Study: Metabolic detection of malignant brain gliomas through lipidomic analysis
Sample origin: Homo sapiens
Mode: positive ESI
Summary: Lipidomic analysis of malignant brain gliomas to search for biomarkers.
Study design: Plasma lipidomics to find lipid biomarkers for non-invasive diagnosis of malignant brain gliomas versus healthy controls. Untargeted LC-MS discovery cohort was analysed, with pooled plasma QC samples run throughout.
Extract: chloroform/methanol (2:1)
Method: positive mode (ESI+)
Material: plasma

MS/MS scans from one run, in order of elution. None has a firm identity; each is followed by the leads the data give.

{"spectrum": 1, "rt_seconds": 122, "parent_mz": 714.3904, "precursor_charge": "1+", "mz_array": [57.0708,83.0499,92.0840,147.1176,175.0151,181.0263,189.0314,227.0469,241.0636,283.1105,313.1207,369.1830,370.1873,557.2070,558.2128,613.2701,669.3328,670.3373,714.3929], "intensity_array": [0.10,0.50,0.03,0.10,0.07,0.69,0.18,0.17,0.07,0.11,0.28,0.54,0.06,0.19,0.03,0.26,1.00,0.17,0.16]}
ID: Small ions: 147.1176 C11H15+, 83.0499 C5H7O+, 57.0708 C4H9+.

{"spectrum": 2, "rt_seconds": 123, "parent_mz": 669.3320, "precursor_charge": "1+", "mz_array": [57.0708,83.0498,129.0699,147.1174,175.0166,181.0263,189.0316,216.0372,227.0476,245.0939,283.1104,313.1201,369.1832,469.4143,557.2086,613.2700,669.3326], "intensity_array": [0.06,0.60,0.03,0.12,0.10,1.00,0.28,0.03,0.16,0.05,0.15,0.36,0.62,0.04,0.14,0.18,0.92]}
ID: Ion C34H55O9P2+, likely [M+H]+ of C34H54O9P2; structure open.
Chance of each structure for C34H54O9P2 [M+H]+: COP(=O)(OCC1(CO)COP(=O)(Oc2ccc(C(C)(C)C)cc2C(C)(C)C)OC1)Oc1ccc(C(C)(C)C)cc1C(C)(C)C (in silico) 19%; something else 81%
Assigned peaks: 57.0708 C4H9+; 83.0498 C5H7O+; 147.1174 C11H15+; 175.0166 C6H8O4P+; 181.0263 C5H10O5P+; 189.0316 C7H10O4P+; 227.0476 C10H12O4P+; 283.1104 C14H20O4P+; 369.1832 C19H30O5P+; 557.2086 C26H39O9P2+; 613.2700 C30H47O9P2+; 669.3326 precursor

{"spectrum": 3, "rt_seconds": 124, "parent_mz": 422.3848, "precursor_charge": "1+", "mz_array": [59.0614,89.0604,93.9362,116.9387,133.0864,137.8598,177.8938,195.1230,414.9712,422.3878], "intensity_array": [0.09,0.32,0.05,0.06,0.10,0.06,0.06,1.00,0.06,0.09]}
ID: Ion C23H52NO5+, likely [M+NH4]+ of C23H48O5; structure open.
Chance of each structure for C23H48O5 [M+NH4]+: 2-[2-[2-(2-pentadecoxyethoxy)ethoxy]ethoxy]ethanol, CCCCCCCCCCCCCCCOCCOCCOCCOCCO 48%; something else 52%
Assigned peaks: 195.1230 C8H19O5+; 422.3878 precursor

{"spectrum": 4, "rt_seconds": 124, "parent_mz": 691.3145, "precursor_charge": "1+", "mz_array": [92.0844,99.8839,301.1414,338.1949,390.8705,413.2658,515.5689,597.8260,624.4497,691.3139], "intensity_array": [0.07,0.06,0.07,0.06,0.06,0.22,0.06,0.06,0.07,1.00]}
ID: Tentative composition C34H54NaO9P2+. This ion alone may not settle the call.

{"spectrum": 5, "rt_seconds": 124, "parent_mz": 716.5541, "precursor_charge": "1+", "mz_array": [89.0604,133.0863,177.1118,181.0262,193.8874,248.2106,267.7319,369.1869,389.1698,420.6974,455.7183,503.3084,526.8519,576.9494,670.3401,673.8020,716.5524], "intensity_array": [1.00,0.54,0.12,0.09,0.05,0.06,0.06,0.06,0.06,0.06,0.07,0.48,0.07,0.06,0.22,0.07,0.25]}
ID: Ion C36H78NO12+, likely [M+NH4]+ of C36H74O12; structure open. Likely class: Organooxygen compounds. A better scan would help confirm this.
Chance of each structure for C36H74O12 [M+NH4]+: CCCCCCCCCCCCCCOCCOCCOCCOCCOCCOCCOCCOCCOCCOCCOCCO 45%; something else 55%
Assigned peaks: 89.0604 C4H9O2+; 133.0863 C6H13O3+; 503.3084 C22H47O12+; 716.5524 precursor

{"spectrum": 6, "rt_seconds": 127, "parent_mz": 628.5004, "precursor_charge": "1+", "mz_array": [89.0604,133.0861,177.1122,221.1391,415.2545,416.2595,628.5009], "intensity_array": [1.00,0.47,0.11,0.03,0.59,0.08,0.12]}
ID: Tentative composition C32H70NO10+.
Chance of each structure for C32H66O10 [M+NH4]+: CCCCCCCCCCCCCCOCCOCCOCCOCCOCCOCCOCCOCCOCCO 44%; something else 56%
Assigned peaks: 89.0604 C4H9O2+; 133.0861 C6H13O3+; 177.1122 C8H17O4+; 415.2545 C18H39O10+; 628.5009 precursor

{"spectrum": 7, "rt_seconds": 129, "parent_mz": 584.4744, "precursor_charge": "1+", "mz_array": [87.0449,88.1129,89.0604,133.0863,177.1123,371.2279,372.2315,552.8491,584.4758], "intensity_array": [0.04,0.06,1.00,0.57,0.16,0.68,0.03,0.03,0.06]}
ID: [M+NH4]+ of C30H62O9; a weak lead is CCCCCCCCCCCCCCOCCOCCOCCOCCOCCOCCOCCOCCO or something close to it. Likely class: Organooxygen compounds.
Chance of each structure for C30H62O9 [M+NH4]+: CCCCCCCCCCCCCCOCCOCCOCCOCCOCCOCCOCCOCCO 59%; something else 41%
Assigned peaks: 89.0604 C4H9O2+; 133.0863 C6H13O3+; 177.1123 C8H17O4+; 584.4758 precursor

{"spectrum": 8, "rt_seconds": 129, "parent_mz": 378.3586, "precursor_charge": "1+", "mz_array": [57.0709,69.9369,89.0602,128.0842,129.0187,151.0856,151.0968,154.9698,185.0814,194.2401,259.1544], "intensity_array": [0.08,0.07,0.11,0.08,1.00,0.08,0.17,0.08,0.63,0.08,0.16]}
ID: Tentative composition C21H48NO4+.

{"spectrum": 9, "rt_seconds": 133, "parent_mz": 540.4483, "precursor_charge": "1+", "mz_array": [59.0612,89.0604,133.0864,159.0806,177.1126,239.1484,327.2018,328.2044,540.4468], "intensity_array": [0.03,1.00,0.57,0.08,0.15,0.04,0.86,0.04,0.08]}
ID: [M+NH4]+ of C28H58O8; a weak lead is CCCCCCCCCCCCCCOCCOCCOCCOCCOCCOCCOCCO or something close to it. Likely class: Organooxygen compounds.
Chance of each structure for C28H58O8 [M+NH4]+: CCCCCCCCCCCCCCOCCOCCOCCOCCOCCOCCOCCO 60%; something else 40%
Assigned peaks: 159.0806 C11H11O+; 540.4468 precursor

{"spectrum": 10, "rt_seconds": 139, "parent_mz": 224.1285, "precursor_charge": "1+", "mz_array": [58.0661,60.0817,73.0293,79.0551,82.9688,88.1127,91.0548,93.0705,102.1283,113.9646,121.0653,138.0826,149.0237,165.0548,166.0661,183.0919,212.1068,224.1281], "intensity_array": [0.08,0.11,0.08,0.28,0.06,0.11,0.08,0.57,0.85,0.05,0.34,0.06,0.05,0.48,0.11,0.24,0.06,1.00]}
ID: Composition C12H18NO3+; not identified further.
Assigned peaks: 58.0661 C3H8N+; 60.0817 C3H10N+; 73.0293 C3H5O2+; 79.0551 C6H7+; 88.1127 C5H14N+; 91.0548 C7H7+; 93.0705 C7H9+; 121.0653 C8H9O+; 165.0548 C9H9O3+; 224.1281 precursor

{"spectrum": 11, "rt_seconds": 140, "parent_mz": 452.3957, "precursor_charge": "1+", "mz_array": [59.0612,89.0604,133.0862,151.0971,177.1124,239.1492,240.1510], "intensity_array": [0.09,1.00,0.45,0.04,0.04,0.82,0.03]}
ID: [M+NH4]+ of C24H50O6; probably CCCCCCCCCCCCCCOCCOCCOCCOCCOCCO or a near isomer. Likely class: Organooxygen compounds.
Chance of each structure for C24H50O6 [M+NH4]+: CCCCCCCCCCCCCCOCCOCCOCCOCCOCCO 74%; something else 26%
Assigned peaks: 239.1492 C10H23O6+

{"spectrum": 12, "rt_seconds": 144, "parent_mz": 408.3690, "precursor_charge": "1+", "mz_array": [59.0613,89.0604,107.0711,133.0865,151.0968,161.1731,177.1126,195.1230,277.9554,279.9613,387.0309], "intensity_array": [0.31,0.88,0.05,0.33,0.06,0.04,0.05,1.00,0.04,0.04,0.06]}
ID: Ion C22H50NO5+, likely [M+NH4]+ of C22H46O5; structure open. Likely class: Organooxygen compounds.
Chance of each structure for C22H46O5 [M+NH4]+: 2-[2-[2-(2-tetradecoxyethoxy)ethoxy]ethoxy]ethanol, CCCCCCCCCCCCCCOCCOCCOCCOCCO 15%; CCCCCCCCCCCCC(C)OCCOCCOCCOCCO (in silico) 3%; something else 82%
Assigned peaks: 107.0711 C4H11O3+; 151.0968 C6H15O4+; 195.1230 C8H19O5+

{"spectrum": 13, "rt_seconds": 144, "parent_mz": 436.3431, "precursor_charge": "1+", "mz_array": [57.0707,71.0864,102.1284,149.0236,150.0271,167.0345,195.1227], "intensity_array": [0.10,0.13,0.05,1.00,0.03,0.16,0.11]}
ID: Ion C26H46NO4+, likely [M+NH4]+ of C26H42O4; structure open. Likely class: Benzene and substituted derivatives.
Assigned peaks: 57.0707 C4H9+; 71.0864 C5H11+; 149.0236 C8H5O3+; 167.0345 C8H7O4+

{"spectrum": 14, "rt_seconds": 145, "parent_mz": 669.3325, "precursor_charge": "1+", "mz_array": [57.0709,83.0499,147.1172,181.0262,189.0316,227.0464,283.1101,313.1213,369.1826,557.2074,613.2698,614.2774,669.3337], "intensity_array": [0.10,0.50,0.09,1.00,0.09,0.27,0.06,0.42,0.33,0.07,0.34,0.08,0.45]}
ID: Ion C34H55O9P2+, likely [M+H]+ of C34H54O9P2; structure open.
Chance of each structure for C34H54O9P2 [M+H]+: COP(=O)(OCC1(CO)COP(=O)(Oc2ccc(C(C)(C)C)cc2C(C)(C)C)OC1)Oc1ccc(C(C)(C)C)cc1C(C)(C)C (in silico) 19%; something else 81%
Assigned peaks: 57.0709 C4H9+; 83.0499 C5H7O+; 147.1172 C11H15+; 181.0262 C5H10O5P+; 189.0316 C7H10O4P+; 283.1101 C14H20O4P+; 313.1213 C15H22O5P+; 557.2074 C26H39O9P2+; 669.3337 precursor

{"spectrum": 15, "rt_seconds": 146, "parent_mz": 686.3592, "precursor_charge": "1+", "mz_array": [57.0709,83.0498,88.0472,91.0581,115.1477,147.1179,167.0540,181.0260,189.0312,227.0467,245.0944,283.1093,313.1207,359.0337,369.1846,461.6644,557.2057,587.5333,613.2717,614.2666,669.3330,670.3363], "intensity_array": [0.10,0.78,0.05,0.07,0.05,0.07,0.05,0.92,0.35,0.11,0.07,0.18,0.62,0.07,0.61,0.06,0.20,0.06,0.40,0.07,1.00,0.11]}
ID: Ion C34H58NO9P2+, likely [M+NH4]+ of C34H54O9P2; structure open.
Assigned peaks: 57.0709 C4H9+; 83.0498 C5H7O+; 147.1179 C11H15+; 181.0260 C5H10O5P+; 189.0312 C7H10O4P+; 245.0944 C11H18O4P+; 313.1207 C15H22O5P+; 369.1846 C19H30O5P+; 613.2717 C30H47O9P2+; 614.2666 C29H46NO9P2+; 669.3330 C34H55O9P2+

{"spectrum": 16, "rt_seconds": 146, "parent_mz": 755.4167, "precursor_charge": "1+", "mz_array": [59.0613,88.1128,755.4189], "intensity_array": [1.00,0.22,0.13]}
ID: Small ions: 88.1128 C5H14N+, 59.0613 C2H7N2+.

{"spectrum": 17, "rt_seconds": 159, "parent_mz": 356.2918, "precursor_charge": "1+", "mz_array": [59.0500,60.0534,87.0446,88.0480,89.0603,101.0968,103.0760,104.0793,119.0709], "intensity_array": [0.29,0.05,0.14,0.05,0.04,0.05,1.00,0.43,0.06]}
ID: Tentative composition C17H40NO6+. The selected precursor is its M+2 isotope peak.

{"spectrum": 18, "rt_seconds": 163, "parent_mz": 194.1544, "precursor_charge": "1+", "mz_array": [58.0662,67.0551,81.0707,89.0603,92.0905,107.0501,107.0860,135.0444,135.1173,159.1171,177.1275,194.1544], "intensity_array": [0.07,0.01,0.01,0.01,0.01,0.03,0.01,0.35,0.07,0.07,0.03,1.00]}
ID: Ion C12H20NO+, likely [M+H]+ of C12H19NO; structure open.

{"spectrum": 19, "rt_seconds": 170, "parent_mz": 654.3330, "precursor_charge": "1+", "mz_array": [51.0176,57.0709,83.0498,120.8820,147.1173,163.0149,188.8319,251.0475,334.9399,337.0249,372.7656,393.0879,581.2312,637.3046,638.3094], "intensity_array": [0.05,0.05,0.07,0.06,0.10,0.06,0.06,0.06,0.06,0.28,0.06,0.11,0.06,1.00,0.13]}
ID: Tentative composition C33H54NO8P2+. A better scan would help confirm this.

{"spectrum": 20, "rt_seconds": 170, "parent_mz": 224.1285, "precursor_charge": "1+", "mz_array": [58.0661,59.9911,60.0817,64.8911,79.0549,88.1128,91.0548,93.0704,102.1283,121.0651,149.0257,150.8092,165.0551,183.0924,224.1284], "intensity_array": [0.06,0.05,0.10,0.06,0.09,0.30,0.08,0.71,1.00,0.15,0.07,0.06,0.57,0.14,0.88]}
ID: Composition C12H18NO3+; not identified further.
Assigned peaks: 58.0661 C3H8N+; 60.0817 C3H10N+; 79.0549 C6H7+; 88.1128 C5H14N+; 91.0548 C7H7+; 93.0704 C7H9+; 121.0651 C8H9O+; 165.0551 C9H9O3+; 224.1284 precursor

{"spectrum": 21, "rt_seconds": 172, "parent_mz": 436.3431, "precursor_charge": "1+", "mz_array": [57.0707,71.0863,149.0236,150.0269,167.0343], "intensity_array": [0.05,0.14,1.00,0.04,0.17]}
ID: Ion C26H46NO4+, likely [M+NH4]+ of C26H42O4; structure open. Likely class: Benzene and substituted derivatives.
Chance of each structure for C26H42O4 [M+NH4]+: Dinonyl phthalate, CCCCCCCCCOC(=O)c1ccccc1C(=O)OCCCCCCCCC 11%; Octyl decyl phthalate, CCCCCCCCCCOC(=O)c1ccccc1C(=O)OCCCCCCCC 5%; 1-O-heptyl 2-O-undecyl benzene-1,2-dicarboxylate, CCCCCCCCCCCOC(=O)c1ccccc1C(=O)OCCCCCCC 4%; bis(2-ethylheptyl) benzene-1,2-dicarboxylate, CCCCCC(CC)COC(=O)c1ccccc1C(=O)OCC(CC)CCCCC 3%; something else 77%
Assigned peaks: 57.0707 C4H9+; 71.0863 C5H11+; 149.0236 C8H5O3+; 167.0343 C8H7O4+

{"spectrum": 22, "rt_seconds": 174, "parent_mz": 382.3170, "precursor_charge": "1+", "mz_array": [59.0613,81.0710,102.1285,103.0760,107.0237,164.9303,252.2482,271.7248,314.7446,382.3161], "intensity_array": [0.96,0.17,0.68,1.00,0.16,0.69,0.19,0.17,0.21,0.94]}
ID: Small ions: 103.0760 C5H11O2+, 102.1285 C6H16N+, 59.0613 C2H7N2+.
